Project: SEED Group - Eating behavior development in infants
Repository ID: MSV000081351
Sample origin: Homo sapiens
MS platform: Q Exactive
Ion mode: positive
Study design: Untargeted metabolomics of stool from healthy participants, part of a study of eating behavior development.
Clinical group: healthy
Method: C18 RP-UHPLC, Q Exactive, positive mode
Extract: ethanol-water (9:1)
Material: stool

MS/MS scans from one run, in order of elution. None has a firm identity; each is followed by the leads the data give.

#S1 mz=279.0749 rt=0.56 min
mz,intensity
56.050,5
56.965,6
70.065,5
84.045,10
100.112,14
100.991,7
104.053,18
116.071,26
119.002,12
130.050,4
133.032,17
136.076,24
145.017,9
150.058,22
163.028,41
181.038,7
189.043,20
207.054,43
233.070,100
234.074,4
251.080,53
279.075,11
Mass differences fit CO to 251.080, CH2O2 to 233.070. Small ions: 136.076 C8H10NO+, 116.071 C5H10NO2+, 100.112 C6H14N+, 84.045 C4H6NO+, 56.050 C3H6N+.

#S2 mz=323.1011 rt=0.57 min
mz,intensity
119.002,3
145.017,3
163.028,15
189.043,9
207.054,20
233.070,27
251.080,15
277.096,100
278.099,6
Likely metal adduct ion.

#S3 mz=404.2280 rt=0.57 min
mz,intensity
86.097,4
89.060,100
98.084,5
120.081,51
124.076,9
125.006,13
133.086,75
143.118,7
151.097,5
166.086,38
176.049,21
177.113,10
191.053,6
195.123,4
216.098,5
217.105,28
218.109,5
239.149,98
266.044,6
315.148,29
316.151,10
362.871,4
Ranked ion formulas (unconfirmed): C19H34NO8+ 0.62. If right, neutral C19H30O8, [M+NH4]+. Under C19H34NO8+: fragments: 239.149 C10H23O6+, 195.123 C8H19O5+, 177.113 C8H17O4+, 166.086 C9H12NO2+, 151.097 C6H15O4+, 89.060 C4H9O2+.

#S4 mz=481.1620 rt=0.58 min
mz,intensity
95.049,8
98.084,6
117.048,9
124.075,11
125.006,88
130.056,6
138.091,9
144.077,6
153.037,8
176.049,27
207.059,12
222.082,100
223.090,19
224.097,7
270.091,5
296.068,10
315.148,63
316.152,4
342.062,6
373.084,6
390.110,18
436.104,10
Small ions: 144.077 C5H10N3O2+, 138.091 C8H12NO+, 124.075 C7H10NO+, 95.049 C6H7O+.

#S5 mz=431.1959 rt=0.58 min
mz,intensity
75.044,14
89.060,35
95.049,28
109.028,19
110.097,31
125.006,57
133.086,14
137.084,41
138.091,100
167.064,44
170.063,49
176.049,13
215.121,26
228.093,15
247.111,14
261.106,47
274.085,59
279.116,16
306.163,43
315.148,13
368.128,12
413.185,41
Ranked ion formulas (unconfirmed): C18H31N4O6S+ 0.60. If right, neutral C18H30N4O6S, [M+H]+. Under C18H31N4O6S+: peaks explained: 413.185 C18H29N4O5S+, 368.128 C16H22N3O5S+, 315.148 C13H23N4O3S+, 306.163 C16H24N3OS+, 279.116 C14H19N2O2S+, 274.085 C10H16N3O4S+, 247.111 C10H19N2O3S+, 215.121 C10H19N2OS+, 170.063 C8H12NOS+, 167.064 C8H11N2S+, 138.091 C8H12NO+, 125.006 C6H5OS+, 110.097 C7H12N+, 109.028 C6H5O2+, 95.049 C6H7O+, 89.060 C4H9O2+, 75.044 C3H7O2+. Mass differences fit H2O to 413.185.

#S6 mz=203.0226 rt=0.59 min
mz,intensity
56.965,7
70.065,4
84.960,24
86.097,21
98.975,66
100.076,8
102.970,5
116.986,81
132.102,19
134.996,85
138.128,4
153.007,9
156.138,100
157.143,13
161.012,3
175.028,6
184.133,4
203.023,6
No confident match or formula.

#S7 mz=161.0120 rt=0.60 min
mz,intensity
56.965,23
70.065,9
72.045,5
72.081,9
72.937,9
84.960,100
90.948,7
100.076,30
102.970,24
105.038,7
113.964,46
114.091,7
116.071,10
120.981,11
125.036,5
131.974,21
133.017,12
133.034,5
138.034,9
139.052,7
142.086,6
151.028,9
Likely calcium adduct ion: CaC4H9O4+. A better scan would help confirm this.

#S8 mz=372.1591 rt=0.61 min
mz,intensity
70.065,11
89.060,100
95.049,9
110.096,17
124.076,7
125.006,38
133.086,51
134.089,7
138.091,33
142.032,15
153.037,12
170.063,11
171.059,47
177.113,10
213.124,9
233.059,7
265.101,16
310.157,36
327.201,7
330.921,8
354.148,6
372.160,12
Ion formula probably C16H26N3O5S+. A better scan would help confirm this.
Peak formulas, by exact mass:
- 70.065 = C4H8N+
- 89.060 = C4H9O2+
- 95.049 = C6H7O+
- 110.096 = C7H12N+
- 124.076 = C7H10NO+
- 125.006 = C6H5OS+
- 138.091 = C8H12NO+
- 142.032 = C6H8NOS+
- 153.037 = C8H9OS+
- 170.063 = C8H12NOS+
- 171.059 = C7H11N2OS+
- 177.113 = C8H17O4+
- 213.124 = C10H17N2O3+
- 233.059 = C8H13N2O4S+
- 265.101 = C13H17N2O2S+
- 310.157 = C15H24N3O2S+ (CH2O3 lost)
- 354.148 = C16H24N3O4S+ (H2O lost)
- 372.160 = C16H26N3O5S+ precursor
